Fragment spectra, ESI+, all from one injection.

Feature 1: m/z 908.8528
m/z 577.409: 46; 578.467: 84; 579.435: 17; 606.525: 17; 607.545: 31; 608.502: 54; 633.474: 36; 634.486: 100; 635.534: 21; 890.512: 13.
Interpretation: Tentative composition C57H112NO6+. What was isolated is the M+2 isotope of that ion. Eluted at 1596 s.

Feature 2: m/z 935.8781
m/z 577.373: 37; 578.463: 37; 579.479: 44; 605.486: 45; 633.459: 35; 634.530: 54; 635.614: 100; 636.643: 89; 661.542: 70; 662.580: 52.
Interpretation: Tentative composition C59H116NO6+. What was isolated is the M+1 isotope of that ion. Eluted at 1575 s.

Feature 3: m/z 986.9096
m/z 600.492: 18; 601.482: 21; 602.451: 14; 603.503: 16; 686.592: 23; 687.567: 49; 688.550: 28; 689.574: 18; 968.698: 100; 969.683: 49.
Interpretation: Tentative composition C63H120NO6+. Much of the strong signal is not assigned to this ion. Eluted at 1587 s.

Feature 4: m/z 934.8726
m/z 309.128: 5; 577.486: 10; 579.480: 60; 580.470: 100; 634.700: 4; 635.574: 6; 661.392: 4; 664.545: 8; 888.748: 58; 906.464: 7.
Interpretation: Tentative composition C59H116NO6+. A better scan would help confirm this. Much of the strong signal is not assigned to this ion. Eluted at 1538 s.

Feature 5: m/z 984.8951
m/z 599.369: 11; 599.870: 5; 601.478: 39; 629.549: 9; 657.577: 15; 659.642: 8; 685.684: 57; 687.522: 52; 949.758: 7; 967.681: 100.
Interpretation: Tentative composition C63H118NO6+. Much of the strong signal is not assigned to this ion. Eluted at 1552 s.

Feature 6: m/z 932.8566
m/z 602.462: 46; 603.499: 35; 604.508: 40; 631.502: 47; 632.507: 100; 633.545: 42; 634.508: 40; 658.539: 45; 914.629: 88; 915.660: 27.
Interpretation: Tentative composition C59H114NO6+. A better scan would help confirm this. Much of the strong signal is not assigned to this ion. Eluted at 1482 s.

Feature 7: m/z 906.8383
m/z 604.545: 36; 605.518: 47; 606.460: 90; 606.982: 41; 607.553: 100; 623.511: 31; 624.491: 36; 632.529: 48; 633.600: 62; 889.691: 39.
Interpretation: Tentative composition C57H110NO6+. What was isolated is the M+2 isotope of that ion. Estimated probability 0.59. Eluted at 1475 s.

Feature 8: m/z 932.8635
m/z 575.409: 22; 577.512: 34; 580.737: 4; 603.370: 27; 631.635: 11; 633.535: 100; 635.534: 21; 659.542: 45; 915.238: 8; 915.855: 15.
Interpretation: Tentative composition C59H114NO6+. Estimated probability 0.79. Eluted at 1551 s.
Peak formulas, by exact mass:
631.635 C43H83O2+

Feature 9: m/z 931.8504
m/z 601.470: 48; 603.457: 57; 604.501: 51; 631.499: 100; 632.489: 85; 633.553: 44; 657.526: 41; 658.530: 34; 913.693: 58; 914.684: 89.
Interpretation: Tentative composition C59H112NO6+. What was isolated is the M+1 isotope of that ion. Eluted at 1479 s.

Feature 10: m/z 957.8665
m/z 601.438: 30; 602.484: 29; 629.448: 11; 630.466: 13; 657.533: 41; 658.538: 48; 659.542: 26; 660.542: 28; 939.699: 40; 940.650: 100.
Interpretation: Tentative composition C61H114NO6+. What was isolated is the M+1 isotope of that ion. Eluted at 1486 s.

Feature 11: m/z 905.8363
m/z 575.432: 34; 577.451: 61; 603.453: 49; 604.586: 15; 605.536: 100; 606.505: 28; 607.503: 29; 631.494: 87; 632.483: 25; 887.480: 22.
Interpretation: Tentative composition C57H110NO6+. What was isolated is the M+1 isotope of that ion. Eluted at 1506 s.

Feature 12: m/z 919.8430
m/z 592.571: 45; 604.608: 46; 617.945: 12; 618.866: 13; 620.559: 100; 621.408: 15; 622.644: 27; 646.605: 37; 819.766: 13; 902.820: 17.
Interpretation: Tentative composition C57H111N2O6+. This ion alone may not settle the call. Estimated probability 0.51. Eluted at 1515 s.
Peak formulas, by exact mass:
592.571 C38H74NO3+
604.608 C40H78NO2+
620.559 C39H74NO4+
902.820 C57H108NO6+ loss of NH3

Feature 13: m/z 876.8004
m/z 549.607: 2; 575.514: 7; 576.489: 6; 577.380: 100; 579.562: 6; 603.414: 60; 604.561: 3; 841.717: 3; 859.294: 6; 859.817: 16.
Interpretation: Tentative composition C55H106NO6+. A better scan would help confirm this. Much of the strong signal is not assigned to this ion. Eluted at 1597 s.

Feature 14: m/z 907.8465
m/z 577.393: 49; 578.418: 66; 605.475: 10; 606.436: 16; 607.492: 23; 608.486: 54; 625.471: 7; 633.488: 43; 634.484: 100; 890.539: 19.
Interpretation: Tentative composition C57H112NO6+. What was isolated is the M+1 isotope of that ion. Eluted at 1564 s.

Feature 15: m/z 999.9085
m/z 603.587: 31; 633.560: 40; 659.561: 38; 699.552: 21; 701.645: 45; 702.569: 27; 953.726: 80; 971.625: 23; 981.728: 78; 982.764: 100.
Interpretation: Tentative composition C63H119N2O6+. This ion alone may not settle the call. Much of the strong signal is not assigned to this ion. Eluted at 1574 s.

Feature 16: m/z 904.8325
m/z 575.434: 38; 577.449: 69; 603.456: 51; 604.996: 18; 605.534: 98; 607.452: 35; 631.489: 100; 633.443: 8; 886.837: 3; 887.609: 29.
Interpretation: Tentative composition C57H110NO6+. Much of the strong signal is not assigned to this ion. Eluted at 1505 s.

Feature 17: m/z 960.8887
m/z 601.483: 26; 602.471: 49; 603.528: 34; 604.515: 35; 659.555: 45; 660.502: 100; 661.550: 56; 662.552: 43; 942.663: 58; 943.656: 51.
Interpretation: Tentative composition C61H118NO6+. Much of the strong signal is not assigned to this ion. Eluted at 1551 s.

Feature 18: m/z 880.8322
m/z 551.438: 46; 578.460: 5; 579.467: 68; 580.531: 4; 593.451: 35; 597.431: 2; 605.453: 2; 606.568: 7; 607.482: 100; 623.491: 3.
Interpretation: Tentative composition C55H110NO6+. A better scan would help confirm this. Much of the strong signal is not assigned to this ion. Eluted at 1577 s.

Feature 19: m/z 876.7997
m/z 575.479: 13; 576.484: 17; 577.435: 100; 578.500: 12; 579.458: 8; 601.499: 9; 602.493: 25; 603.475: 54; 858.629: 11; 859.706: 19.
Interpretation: Tentative composition C55H106NO6+. A better scan would help confirm this. Much of the strong signal is not assigned to this ion. Eluted at 1534 s.

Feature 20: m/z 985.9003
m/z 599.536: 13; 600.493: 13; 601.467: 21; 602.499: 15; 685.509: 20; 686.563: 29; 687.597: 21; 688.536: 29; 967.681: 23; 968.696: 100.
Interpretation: Tentative composition C63H118NO6+. What was isolated is the M+1 isotope of that ion. Eluted at 1567 s.

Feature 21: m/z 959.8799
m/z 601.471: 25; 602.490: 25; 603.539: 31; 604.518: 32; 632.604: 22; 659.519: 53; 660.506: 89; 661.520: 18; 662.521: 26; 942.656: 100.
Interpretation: Tentative composition C61H116NO6+. What was isolated is the M+1 isotope of that ion. Eluted at 1527 s.

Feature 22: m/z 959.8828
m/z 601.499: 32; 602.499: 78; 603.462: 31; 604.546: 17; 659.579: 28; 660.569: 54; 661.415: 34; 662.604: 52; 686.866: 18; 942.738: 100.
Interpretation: Tentative composition C61H116NO6+. What was isolated is the M+1 isotope of that ion. Eluted at 1595 s.

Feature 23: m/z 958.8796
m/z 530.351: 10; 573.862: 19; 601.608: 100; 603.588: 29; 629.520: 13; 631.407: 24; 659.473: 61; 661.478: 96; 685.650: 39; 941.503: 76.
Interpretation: Tentative composition C61H116NO6+. Much of the strong signal is not assigned to this ion. Eluted at 1590 s.

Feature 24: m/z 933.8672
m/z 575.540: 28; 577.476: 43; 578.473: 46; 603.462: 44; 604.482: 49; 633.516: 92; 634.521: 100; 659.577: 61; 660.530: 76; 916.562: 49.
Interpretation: Tentative composition C59H114NO6+. What was isolated is the M+1 isotope of that ion. Eluted at 1564 s.

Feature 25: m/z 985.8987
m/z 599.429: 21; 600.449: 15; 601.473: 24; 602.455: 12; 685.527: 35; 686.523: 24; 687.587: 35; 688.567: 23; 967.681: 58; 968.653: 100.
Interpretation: Tentative composition C63H118NO6+. What was isolated is the M+1 isotope of that ion. Eluted at 1571 s.

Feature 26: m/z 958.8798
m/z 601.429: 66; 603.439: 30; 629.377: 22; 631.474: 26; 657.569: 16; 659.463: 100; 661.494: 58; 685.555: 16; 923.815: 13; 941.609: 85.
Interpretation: Tentative composition C61H116NO6+. Much of the strong signal is not assigned to this ion. Eluted at 1578 s.

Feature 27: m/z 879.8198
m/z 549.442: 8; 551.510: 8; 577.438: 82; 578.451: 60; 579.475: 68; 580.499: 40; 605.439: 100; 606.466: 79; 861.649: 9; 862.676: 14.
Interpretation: Tentative composition C55H108NO6+. What was isolated is the M+1 isotope of that ion. Eluted at 1512 s.

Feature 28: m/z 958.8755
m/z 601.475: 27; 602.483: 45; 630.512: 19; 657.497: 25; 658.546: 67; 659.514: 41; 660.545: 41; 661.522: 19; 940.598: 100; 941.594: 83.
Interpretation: Tentative composition C61H114NO6+. What was isolated is the M+2 isotope of that ion. Eluted at 1493 s.

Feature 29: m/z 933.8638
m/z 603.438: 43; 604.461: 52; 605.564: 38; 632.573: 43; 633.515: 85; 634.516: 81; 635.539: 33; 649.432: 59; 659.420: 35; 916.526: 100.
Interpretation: Tentative composition C59H114NO6+. What was isolated is the M+1 isotope of that ion. Eluted at 1496 s.

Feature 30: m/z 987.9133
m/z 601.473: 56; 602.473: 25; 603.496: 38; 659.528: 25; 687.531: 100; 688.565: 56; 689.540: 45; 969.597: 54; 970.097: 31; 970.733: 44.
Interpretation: Tentative composition C63H120NO6+. What was isolated is the M+1 isotope of that ion. Eluted at 1593 s.

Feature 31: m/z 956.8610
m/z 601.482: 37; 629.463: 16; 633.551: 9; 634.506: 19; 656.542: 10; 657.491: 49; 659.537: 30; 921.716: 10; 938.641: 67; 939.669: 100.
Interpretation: Tentative composition C61H114NO6+. Much of the strong signal is not assigned to this ion. Eluted at 1477 s.

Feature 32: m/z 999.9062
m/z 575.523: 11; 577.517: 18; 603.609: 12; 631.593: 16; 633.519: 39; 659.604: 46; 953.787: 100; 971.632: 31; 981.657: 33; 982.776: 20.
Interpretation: Tentative composition C63H119N2O6+. This ion alone may not settle the call. Much of the strong signal is not assigned to this ion. Eluted at 1557 s.

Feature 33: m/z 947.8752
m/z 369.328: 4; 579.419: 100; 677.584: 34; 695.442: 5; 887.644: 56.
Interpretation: Tentative composition C59H115N2O6+. This ion alone may not settle the call. Much of the strong signal is not assigned to this ion. Eluted at 1543 s.

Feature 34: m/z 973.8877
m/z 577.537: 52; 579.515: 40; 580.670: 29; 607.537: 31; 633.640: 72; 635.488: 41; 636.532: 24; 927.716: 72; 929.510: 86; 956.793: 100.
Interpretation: Tentative composition C61H117N2O6+. This ion alone may not settle the call. Much of the strong signal is not assigned to this ion. Eluted at 1540 s.

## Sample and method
Organism or sample type: Mus musculus
Instrument: LTQ-FT Thermo Scientific
Sample: material: hepatocyte lipid droplets; method: phospholipid positive mode LC-MS, FT-ICR; genotype: wild type; treatment: fed normal chow diet
Title: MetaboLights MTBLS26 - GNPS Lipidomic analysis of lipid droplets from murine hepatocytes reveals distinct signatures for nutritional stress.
Tags: murine
